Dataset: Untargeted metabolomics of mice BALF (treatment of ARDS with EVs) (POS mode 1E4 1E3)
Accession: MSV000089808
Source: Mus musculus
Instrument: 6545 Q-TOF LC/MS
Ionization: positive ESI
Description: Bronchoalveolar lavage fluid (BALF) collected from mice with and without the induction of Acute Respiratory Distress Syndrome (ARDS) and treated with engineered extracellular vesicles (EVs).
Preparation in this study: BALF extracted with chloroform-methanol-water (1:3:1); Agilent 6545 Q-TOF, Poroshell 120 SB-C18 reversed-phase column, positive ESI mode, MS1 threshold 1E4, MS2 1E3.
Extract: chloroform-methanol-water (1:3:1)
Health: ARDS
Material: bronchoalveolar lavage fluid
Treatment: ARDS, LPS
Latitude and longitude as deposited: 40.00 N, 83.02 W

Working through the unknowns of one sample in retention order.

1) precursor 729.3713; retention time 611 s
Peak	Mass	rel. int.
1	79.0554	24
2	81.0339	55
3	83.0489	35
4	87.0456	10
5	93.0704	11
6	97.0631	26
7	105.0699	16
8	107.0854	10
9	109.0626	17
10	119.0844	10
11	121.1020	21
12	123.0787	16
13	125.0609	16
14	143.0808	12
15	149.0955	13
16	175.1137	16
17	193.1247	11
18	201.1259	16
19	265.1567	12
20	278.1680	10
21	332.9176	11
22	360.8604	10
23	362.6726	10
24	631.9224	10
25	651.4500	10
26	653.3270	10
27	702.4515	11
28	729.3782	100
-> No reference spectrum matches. Formula: undetermined.

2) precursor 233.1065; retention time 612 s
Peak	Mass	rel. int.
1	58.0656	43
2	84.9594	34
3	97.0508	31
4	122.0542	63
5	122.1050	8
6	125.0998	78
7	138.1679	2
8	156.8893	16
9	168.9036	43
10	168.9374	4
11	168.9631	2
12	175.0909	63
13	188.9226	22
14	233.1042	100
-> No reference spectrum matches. Formula: undetermined.

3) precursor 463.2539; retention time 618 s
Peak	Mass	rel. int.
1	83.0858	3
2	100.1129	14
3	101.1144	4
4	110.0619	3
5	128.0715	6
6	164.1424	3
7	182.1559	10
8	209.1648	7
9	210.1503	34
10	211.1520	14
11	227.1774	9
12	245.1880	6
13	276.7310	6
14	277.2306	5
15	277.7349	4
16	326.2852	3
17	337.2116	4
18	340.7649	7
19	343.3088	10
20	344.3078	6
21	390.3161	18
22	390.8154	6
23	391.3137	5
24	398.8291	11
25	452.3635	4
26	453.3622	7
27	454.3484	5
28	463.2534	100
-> Ion formula probably C20H40NaO10+. Another ion of the same compound would help confirm this. Some main peaks are unassigned, so the spectrum may be mixed.

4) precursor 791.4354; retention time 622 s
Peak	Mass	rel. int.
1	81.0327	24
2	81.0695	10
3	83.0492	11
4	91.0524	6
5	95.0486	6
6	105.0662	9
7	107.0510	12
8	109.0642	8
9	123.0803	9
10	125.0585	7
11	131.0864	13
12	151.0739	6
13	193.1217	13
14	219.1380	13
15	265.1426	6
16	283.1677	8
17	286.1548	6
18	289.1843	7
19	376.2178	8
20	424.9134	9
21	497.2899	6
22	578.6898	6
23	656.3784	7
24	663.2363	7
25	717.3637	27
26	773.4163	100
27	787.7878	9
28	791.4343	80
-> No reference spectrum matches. Formula: undetermined.

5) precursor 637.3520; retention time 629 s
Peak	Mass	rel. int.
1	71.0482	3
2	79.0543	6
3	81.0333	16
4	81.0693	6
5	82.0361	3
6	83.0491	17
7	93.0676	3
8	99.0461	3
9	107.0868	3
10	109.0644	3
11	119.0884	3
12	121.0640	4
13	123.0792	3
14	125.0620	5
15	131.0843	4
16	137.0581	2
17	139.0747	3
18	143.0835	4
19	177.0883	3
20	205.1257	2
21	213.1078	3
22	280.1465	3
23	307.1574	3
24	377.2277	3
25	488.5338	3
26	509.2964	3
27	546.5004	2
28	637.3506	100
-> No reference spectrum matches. Formula: undetermined.

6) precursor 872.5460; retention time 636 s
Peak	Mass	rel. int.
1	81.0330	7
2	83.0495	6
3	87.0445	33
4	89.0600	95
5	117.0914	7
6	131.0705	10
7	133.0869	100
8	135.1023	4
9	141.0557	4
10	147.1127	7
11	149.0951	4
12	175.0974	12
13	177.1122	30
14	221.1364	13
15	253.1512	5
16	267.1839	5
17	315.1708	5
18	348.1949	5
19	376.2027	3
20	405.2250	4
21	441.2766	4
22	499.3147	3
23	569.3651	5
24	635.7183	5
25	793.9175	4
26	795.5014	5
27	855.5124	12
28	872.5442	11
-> Tentatively OCCOCCOCCOCCOCCOCCOCCOCCOCCOCCOCCOCCOCCOCCOCCOCCOCCOCCOCCO (C38H78O20, [M+NH4]+). Estimated probability 0.66.
Candidates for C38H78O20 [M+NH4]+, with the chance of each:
OCCOCCOCCOCCOCCOCCOCCOCCOCCOCCOCCOCCOCCOCCOCCOCCOCCOCCOCCO: 0.66
something else: 0.34

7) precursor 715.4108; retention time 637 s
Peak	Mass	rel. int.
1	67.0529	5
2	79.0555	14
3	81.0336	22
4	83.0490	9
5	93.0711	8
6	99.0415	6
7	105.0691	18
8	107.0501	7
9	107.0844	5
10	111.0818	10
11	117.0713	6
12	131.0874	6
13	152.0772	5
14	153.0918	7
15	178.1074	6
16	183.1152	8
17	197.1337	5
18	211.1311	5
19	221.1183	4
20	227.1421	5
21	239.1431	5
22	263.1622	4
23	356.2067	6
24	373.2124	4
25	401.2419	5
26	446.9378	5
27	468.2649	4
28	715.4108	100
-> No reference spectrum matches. Formula: undetermined.

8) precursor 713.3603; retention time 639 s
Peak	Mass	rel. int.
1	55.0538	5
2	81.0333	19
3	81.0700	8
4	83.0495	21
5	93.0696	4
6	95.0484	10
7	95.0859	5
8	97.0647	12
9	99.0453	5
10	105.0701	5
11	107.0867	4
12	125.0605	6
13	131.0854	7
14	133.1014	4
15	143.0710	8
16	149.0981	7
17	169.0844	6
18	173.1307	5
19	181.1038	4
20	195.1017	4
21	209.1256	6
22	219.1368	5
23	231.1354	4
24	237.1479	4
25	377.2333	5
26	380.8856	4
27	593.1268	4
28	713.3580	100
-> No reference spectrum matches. Formula: undetermined.

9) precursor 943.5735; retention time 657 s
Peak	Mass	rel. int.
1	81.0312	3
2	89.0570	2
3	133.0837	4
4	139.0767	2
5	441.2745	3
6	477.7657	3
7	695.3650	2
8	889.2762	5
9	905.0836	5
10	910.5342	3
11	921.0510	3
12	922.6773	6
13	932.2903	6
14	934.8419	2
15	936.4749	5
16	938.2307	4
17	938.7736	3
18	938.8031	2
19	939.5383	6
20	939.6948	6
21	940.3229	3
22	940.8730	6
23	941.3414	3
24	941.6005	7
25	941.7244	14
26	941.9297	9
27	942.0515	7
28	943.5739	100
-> Ion formula probably C42H87O22+. This scan alone may not settle the call.

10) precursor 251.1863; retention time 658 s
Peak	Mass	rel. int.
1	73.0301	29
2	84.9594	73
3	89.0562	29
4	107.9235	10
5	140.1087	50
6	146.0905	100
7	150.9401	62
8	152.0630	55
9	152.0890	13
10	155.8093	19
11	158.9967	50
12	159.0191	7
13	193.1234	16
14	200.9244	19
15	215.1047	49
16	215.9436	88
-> The ion is C12H27O5+. This scan alone may not settle the call. Some main peaks are unassigned, so the spectrum may be mixed.

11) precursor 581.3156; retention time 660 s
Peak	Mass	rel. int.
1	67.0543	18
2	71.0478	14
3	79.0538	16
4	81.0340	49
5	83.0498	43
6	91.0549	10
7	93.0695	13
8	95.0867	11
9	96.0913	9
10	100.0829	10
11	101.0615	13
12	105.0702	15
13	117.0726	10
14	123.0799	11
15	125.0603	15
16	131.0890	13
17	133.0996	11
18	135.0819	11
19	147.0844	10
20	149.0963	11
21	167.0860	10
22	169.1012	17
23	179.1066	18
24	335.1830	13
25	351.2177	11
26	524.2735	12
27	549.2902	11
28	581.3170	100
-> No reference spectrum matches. Formula: undetermined. Precursor loses CH4O to 549.2902.

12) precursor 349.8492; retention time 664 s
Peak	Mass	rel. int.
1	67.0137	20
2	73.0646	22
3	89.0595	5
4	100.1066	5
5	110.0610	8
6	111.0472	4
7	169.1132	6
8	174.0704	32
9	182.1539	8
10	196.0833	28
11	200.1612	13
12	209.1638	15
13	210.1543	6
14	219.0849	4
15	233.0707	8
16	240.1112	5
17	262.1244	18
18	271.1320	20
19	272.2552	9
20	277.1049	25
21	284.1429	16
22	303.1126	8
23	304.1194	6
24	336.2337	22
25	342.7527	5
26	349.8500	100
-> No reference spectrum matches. Formula: undetermined.

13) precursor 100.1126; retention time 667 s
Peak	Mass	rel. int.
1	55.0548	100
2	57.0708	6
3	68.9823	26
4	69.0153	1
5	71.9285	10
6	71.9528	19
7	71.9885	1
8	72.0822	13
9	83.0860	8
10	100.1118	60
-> The ion is C6H14N+. Likely class: Organonitrogen compounds. This scan alone may not settle the call. Estimated probability 0.98.

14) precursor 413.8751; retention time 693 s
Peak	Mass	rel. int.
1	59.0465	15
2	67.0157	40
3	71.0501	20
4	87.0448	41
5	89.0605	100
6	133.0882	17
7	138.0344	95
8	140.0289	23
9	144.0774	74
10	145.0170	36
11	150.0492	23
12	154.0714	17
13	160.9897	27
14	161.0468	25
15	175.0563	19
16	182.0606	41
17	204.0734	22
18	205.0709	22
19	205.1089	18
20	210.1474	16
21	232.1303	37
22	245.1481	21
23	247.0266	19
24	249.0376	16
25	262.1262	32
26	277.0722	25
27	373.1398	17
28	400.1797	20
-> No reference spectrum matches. Formula: undetermined.

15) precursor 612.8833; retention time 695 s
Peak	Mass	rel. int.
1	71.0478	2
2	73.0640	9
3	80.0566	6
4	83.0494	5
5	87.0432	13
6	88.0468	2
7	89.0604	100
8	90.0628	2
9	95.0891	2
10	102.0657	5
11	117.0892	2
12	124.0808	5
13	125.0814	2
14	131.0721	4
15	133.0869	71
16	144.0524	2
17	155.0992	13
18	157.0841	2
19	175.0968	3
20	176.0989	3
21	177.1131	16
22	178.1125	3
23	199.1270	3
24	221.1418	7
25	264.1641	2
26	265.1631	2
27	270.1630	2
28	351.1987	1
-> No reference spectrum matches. Formula: undetermined.

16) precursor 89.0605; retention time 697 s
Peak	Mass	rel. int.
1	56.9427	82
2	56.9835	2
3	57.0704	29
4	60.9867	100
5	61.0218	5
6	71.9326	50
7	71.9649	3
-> Ion formula probably C4H9O2+. May be an in-source fragment. Some main peaks are unassigned, so the spectrum may be mixed.

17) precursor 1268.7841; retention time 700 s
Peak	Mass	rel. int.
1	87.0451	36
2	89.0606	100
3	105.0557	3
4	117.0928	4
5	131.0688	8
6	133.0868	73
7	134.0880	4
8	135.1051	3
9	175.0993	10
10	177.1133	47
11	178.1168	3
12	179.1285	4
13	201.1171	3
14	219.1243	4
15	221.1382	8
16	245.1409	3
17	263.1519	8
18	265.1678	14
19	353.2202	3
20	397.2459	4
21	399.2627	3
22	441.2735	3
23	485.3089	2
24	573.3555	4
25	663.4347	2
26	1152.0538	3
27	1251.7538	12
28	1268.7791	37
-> C56H118NO29+; most likely C56H114O29 as [M+NH4]+. No structure assigned. Estimated probability 0.77.
Candidates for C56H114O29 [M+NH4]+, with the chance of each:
OCCOCCOCCOCCOCCOCCOCCOCCOCCOCCOCCOCCOCCOCCOCCOCCOCCOCCOCCOCCOCCOCCOCCOCCOCCOCCOCCOCCO: 0.51
something else: 0.49

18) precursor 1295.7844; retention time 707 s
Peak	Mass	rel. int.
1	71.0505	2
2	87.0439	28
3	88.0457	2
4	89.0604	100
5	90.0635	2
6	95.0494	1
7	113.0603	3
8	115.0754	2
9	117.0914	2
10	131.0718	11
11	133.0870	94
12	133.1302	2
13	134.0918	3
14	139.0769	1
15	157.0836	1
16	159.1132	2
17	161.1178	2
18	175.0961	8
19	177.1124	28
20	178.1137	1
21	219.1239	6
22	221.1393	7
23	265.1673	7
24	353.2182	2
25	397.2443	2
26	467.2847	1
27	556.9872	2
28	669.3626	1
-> Ion formula probably C58H119O30+. Estimated probability 0.80.

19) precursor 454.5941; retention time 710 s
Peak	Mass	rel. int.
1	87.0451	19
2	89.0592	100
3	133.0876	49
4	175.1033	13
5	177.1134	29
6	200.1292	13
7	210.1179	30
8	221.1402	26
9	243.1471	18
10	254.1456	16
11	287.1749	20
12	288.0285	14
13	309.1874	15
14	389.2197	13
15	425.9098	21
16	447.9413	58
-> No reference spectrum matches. Formula: undetermined.
